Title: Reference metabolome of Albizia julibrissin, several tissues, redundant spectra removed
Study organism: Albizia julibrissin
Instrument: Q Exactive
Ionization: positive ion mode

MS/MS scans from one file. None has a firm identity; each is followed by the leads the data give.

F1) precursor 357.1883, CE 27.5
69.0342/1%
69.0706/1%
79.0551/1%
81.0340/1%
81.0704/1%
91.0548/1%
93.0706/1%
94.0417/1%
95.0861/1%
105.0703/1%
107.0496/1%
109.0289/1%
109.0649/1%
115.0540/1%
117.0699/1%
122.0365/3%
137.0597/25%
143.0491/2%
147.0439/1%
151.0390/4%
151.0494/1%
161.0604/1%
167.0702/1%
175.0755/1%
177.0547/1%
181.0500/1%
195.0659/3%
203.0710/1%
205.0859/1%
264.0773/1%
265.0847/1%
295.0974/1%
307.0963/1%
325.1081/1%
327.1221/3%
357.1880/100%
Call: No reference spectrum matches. Formula candidates: C16H30NaO7+ 0.27. Low-mass fragments fit 107.0496 C7H7O+, 81.0704 C6H9+.

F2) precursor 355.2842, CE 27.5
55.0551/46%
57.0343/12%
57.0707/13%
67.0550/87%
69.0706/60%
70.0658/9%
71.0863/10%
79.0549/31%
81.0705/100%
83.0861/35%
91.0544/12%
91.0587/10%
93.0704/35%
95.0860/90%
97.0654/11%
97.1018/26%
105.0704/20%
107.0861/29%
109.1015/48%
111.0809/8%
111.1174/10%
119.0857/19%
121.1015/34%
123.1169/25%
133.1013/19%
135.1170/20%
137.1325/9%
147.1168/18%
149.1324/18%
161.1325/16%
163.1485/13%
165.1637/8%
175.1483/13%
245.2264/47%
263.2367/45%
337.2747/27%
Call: C21H39O4+; most likely C21H38O4 as [M+H]+. No structure assigned.

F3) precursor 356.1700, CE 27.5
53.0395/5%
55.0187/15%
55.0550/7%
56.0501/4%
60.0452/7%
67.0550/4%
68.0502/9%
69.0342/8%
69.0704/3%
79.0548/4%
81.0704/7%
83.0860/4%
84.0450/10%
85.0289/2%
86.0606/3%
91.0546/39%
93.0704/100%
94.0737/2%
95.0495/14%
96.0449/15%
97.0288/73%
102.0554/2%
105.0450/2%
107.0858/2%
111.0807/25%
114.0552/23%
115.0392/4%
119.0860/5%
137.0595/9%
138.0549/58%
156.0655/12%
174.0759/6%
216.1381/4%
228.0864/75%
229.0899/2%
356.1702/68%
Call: Ion formula probably C17H26NO7+.

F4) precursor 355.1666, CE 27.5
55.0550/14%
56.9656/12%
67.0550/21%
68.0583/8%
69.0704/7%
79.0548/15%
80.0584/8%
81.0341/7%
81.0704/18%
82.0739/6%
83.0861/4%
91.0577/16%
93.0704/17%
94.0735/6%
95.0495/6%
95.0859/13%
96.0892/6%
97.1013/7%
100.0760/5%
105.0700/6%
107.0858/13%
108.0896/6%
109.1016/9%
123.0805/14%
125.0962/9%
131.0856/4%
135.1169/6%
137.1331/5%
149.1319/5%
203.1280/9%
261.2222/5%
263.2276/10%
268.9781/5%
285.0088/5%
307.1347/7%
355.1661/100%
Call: Ion formula probably C20H28KO3+.

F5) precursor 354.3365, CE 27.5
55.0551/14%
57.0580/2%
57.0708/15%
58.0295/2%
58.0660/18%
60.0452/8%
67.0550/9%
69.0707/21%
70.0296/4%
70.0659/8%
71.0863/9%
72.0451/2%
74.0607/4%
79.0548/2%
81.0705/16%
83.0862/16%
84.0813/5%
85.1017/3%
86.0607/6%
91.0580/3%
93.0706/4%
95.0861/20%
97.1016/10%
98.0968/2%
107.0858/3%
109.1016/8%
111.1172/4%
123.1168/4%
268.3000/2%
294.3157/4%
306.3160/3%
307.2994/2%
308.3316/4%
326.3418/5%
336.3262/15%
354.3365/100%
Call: C22H44NO2+; most likely C22H43NO2 as [M+H]+. No structure assigned.

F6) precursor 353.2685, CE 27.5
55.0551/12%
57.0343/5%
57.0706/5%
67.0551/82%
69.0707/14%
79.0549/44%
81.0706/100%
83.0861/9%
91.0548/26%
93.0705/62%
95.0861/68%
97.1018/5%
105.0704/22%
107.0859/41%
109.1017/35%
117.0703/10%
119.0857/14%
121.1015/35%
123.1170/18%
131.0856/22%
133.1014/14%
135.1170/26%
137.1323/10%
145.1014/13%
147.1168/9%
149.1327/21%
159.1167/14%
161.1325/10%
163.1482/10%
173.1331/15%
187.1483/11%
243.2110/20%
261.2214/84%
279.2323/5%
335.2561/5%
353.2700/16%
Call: Tentatively the lipid MG 18:3 (C21H36O4, [M+H]+).

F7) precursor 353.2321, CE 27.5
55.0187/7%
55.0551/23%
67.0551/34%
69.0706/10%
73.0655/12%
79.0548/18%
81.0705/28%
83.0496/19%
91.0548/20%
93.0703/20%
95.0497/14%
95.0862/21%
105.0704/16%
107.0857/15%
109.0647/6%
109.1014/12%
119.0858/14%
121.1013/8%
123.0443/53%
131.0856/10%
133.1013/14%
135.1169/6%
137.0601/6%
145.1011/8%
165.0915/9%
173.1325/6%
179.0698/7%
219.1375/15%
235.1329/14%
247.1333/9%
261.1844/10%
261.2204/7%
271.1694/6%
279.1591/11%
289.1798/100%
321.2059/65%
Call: C20H33O5+; most likely C20H32O5 as [M+H]+. No structure assigned.

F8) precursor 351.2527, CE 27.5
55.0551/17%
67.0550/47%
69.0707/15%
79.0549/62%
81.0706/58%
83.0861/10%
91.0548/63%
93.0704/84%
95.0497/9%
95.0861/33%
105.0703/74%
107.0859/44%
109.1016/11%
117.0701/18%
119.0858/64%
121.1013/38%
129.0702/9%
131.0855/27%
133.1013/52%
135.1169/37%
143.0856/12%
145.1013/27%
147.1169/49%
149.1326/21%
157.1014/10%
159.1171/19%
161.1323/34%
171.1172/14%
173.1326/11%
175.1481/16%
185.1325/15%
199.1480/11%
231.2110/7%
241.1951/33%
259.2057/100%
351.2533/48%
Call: Tentatively the lipid MG 18:4 (C21H34O4, [M+H]+).

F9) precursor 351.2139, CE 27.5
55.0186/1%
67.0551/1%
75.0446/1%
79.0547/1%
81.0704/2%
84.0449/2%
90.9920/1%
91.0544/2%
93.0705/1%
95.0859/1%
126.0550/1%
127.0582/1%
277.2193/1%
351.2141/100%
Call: Ion formula probably C18H32NaO5+. The call may need more than this one scan.

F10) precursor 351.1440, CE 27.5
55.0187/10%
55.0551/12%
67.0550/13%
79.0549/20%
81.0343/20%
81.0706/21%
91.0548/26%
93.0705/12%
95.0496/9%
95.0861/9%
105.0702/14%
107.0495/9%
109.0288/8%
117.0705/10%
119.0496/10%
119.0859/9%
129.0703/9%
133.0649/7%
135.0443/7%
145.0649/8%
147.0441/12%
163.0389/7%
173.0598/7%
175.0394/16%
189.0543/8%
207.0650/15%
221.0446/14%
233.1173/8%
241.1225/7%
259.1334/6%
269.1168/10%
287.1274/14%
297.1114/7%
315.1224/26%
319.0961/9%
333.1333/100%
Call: C18H23O7+; most likely C18H22O7 as [M+H]+. No structure assigned.

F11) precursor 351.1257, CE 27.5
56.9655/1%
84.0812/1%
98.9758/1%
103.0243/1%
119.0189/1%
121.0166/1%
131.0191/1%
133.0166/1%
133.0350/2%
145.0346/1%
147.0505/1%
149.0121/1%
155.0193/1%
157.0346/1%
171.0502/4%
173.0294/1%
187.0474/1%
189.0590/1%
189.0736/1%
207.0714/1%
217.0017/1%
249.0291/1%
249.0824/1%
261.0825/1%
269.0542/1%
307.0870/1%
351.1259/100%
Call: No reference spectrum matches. Formula: undetermined. Precursor loses C6H10O5 to 189.0736. Low-mass fragments fit 84.0812 C5H10N+.

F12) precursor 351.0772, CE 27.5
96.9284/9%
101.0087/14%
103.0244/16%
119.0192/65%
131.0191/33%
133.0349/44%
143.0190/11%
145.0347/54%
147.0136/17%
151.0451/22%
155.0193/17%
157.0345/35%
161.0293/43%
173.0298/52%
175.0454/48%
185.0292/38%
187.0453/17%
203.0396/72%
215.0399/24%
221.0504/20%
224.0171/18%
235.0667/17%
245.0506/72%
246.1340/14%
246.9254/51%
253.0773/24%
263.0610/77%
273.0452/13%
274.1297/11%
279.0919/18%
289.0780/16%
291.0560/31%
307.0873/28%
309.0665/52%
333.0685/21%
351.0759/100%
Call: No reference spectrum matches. Formula: undetermined. Precursor loses C2H2O to 309.0665, CO2 to 307.0873, C2H4O2 to 291.0560, C6H8O6 to 175.0454.

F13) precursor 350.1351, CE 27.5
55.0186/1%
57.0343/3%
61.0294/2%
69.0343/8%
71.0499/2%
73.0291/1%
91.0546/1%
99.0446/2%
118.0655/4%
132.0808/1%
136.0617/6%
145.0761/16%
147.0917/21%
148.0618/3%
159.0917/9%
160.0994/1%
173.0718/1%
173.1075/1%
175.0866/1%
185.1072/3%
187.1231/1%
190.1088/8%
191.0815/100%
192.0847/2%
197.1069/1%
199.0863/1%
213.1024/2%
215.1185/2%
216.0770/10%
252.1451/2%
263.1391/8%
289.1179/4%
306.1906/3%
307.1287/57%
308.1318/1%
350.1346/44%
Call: C16H20N3O6+; most likely C16H19N3O6 as [M+H]+. No structure assigned.

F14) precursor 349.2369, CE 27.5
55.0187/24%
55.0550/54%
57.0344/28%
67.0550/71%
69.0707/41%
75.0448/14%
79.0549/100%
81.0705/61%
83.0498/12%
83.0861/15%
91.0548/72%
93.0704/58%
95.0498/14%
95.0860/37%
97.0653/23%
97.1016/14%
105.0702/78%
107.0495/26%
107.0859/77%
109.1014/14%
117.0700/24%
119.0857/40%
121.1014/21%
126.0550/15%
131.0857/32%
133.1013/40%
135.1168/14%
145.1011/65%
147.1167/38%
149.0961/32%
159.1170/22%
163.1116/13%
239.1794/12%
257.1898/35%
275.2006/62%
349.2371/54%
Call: Tentatively the lipid MG 18:4;O (C21H34O5, [M+H-H2O]+).

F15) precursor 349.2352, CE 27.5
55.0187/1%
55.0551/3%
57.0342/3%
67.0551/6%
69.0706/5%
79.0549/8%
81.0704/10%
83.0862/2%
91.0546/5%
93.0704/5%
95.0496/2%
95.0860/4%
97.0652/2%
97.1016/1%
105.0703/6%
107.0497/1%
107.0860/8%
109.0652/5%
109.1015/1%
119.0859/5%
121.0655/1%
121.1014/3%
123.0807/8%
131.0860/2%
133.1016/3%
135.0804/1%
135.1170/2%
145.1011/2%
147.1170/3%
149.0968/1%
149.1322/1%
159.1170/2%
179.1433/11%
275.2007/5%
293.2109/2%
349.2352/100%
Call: Ion formula probably C19H34NaO4+.

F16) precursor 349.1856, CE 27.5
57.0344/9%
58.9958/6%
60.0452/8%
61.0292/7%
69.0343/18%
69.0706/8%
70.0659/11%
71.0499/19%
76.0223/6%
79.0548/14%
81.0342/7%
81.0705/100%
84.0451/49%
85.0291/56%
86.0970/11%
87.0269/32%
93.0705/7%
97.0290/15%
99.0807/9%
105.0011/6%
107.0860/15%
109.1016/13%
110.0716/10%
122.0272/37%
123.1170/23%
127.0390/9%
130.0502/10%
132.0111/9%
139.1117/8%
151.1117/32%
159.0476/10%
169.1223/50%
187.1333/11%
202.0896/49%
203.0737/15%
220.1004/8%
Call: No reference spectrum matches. Formula: undetermined. Precursor loses C6H10O5 to 187.1333, C6H12O6 to 169.1223. Low-mass fragments fit 169.1223 C10H17O2+, 151.1117 C10H15O+, 123.1170 C9H15+.
